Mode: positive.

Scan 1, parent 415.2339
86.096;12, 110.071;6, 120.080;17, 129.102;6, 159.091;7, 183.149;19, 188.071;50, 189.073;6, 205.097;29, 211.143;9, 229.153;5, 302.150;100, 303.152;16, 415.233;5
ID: Tentatively CCC(C)C(N)C(=O)N1CCCC1C(=O)NC(Cc1c[nH]c2ccccc12)C(=O)O or a related isomer (C22H30N4O4, [M+H]+). Likely class: Carboxylic acids and derivatives. Confidence 0.52. tR 3.6 min.
Assigned peaks: 86.096 = C5H12N+ | 110.071 = C5H8N3+ | 120.080 = C8H10N+ | 129.102 = C6H13N2O+ | 159.091 = C10H11N2+ | 183.149 = C10H19N2O+ | 188.071 = C11H10NO2+ | 205.097 = C11H13N2O2+ | 211.143 = C11H19N2O2+ | 229.153 = C11H21N2O3+ (loss of C11H10N2O) | 302.150 = C16H20N3O3+ (loss of C6H11NO) | 415.233 = precursor
Candidates for C22H30N4O4 [M+H]+, with the chance of each: 0.24 CCC(C)C(N)C(=O)N1CCCC1C(=O)NC(Cc1c[nH]c2ccccc12)C(=O)O | 0.16 CC(C)CC(N)C(=O)N1CCCC1C(=O)NC(Cc1c[nH]c2ccccc12)C(=O)O | 0.60 other

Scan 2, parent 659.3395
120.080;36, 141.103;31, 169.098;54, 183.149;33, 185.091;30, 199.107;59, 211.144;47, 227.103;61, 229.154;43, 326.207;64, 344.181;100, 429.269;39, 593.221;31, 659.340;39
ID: C32H47N6O9+; most likely C32H46N6O9 as [M+H]+. No structure assigned. Likely class: Carboxylic acids and derivatives. This scan alone may not settle the call. Confidence 0.93. tR 3.6 min.
Assigned peaks: 120.080 = C8H10N+ | 141.103 = C7H13N2O+ | 169.098 = C8H13N2O2+ | 183.149 = C10H19N2O+ | 185.091 = C8H13N2O3+ | 199.107 = C9H15N2O3+ | 211.144 = C11H19N2O2+ | 229.154 = C11H21N2O3+ | 659.340 = precursor
Candidates for C32H46N6O9 [M+H]+, with the chance of each: 0.21 CC(N)C(=O)N1CCCC1C(=O)NC(Cc1ccccc1)C(=O)N1CCCC1C(=O)NC(CCC(=O)O)C(=O)NC(C(=O)O)C(C)C (in silico) | 0.79 other

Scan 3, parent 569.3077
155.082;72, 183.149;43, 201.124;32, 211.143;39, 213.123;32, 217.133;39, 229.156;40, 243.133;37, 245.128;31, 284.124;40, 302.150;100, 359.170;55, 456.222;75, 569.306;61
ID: Tentative composition C29H41N6O6+. Confidence 0.57. tR 3.7 min.
Assigned peaks: 155.082 = C7H11N2O2+ | 183.149 = C10H19N2O+ | 201.124 = C9H17N2O3+ | 211.143 = C11H19N2O2+ | 213.123 = C10H17N2O3+ | 217.133 = C13H17N2O+ | 229.156 = C11H21N2O3+ | 245.128 = C14H17N2O2+ | 284.124 = C12H18N3O5+ | 302.150 = C16H20N3O3+ | 456.222 = C23H30N5O5+ (loss of C6H11NO) | 569.306 = precursor
Candidates for C29H40N6O6 [M+H]+, with the chance of each: 0.11 CC(C)CC(N)C(=O)N1CCCC1C(=O)NCC(=O)N1CCCC1C(=O)NC(Cc1c[nH]c2ccccc12)C(=O)O (in silico) | 0.89 other

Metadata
Source given for the study: environmental samples
Mass spectrometer: maXis
Preparation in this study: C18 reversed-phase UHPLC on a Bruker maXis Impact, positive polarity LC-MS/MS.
Setting: cave
Material: bacterial isolate
Project: Cave Bacteria Metabolic Profiling
MassIVE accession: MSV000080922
